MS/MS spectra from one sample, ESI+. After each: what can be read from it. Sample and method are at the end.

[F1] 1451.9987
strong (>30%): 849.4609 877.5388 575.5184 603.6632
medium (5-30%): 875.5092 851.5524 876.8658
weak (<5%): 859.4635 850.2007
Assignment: Best ion formula, uncertain: C79H146NaO17P2+. This scan alone may not settle the call. Much of the strong signal is not assigned to this ion. It comes off at 1537 s.

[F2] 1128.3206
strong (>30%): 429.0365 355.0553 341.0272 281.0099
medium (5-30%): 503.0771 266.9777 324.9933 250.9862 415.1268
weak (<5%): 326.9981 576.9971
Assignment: Reads as siloxane background ion. This scan alone may not settle the call. Estimated probability 0.93. It comes off at 1538 s.

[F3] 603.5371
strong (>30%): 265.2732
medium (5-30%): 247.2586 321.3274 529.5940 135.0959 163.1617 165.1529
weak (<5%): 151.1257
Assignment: Best ion formula, uncertain: C39H71O4+. This scan alone may not settle the call. Much of the strong signal is not assigned to this ion. It comes off at 1542 s.

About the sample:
Source: Homo sapiens
Acquired on: LTQ Orbitrap Velos
Study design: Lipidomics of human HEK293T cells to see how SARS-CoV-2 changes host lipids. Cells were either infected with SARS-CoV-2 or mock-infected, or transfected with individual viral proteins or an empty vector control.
Material: cells
Time: 48 h
Strain: HEK293T
Treatment: viral protein orf9b plasmid
Study: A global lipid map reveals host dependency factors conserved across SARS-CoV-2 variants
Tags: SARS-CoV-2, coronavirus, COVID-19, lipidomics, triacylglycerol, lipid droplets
